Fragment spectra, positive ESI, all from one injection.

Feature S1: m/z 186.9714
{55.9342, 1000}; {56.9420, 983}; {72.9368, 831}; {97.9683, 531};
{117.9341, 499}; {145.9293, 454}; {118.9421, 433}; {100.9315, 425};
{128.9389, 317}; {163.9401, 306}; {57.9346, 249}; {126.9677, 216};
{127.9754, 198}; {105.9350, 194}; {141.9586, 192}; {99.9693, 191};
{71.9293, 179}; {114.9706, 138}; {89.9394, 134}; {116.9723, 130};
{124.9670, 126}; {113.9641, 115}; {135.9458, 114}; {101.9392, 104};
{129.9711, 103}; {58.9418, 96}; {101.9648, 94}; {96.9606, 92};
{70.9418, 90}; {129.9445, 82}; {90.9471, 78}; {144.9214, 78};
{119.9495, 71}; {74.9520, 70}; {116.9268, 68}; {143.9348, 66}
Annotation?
Likely inorganic or metal-containing ion. (p = 0.65). Eluted at 953 s.

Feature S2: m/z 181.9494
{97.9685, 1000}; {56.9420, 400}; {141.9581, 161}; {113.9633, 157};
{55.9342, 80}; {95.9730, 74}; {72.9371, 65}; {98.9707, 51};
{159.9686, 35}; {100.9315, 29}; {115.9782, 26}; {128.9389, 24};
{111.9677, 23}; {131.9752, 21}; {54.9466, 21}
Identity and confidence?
Likely inorganic or metal-containing ion. (p = 0.80). Eluted at 941 s.

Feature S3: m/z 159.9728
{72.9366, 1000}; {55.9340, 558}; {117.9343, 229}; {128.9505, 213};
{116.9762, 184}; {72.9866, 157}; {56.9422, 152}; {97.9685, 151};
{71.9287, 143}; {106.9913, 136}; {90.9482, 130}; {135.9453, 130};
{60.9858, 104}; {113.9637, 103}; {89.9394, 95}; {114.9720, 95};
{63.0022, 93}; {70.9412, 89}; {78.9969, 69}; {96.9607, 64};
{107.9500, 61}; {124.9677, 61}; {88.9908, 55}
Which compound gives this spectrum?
Likely inorganic or metal-containing ion. (p = 0.80). Eluted at 1047 s.

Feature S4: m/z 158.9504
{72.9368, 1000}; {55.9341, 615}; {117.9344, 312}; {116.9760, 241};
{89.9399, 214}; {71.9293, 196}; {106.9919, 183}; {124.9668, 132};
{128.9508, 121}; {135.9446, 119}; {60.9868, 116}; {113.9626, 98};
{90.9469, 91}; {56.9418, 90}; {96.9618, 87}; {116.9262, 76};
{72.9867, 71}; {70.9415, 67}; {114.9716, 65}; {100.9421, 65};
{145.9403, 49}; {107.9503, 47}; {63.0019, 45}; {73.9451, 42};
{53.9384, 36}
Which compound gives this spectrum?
Likely inorganic or metal-containing ion. (p = 0.80). Eluted at 985 s.

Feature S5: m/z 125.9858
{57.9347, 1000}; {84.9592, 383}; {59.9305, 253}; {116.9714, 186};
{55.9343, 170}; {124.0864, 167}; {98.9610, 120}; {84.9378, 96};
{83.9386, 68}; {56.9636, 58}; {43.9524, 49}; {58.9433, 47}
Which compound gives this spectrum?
Likely inorganic or metal-containing ion. (p = 0.80). Eluted at 886 s.

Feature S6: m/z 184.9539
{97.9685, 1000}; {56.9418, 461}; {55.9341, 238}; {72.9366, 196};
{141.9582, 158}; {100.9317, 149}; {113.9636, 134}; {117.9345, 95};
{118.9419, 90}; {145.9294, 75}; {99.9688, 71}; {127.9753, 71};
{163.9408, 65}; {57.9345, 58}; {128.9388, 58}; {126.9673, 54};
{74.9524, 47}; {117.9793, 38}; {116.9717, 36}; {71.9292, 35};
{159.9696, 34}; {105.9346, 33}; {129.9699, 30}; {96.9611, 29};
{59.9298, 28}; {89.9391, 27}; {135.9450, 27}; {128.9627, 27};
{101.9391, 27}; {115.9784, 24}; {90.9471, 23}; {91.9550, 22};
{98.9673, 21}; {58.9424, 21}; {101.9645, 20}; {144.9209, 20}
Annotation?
Likely inorganic or metal-containing ion. (p = 0.80). Eluted at 1000 s.

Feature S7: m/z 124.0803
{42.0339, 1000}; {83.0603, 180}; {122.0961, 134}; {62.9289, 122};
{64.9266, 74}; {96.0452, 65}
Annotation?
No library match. Formula: undetermined. Eluted at 865 s.

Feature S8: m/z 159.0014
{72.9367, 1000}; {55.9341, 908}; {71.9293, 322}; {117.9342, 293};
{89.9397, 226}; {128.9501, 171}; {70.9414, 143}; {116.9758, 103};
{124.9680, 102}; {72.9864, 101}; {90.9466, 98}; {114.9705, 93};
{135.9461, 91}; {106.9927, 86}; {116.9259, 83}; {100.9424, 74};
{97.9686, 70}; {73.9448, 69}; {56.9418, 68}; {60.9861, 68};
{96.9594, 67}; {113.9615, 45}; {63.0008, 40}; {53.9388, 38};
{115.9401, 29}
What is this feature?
Likely inorganic or metal-containing ion. (p = 0.65). Eluted at 957 s.

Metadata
Organism or sample type: Mus musculus
Mass spectrometer: impact II
Preparation in this study: 10 mg tissue extracted with acetonitrile:methanol:water 2:2:1, dried, resuspended in acetonitrile-water 1:1; RP C18 UHPLC (BEH C18) on Bruker Impact II QTOF, positive mode.
This injection: method: reversed-phase C18, positive mode, Impact II QTOF
Data set: Analysis of dietary 13C6 isotope tracing through untargeted metabolomics - Reversephasepositive part
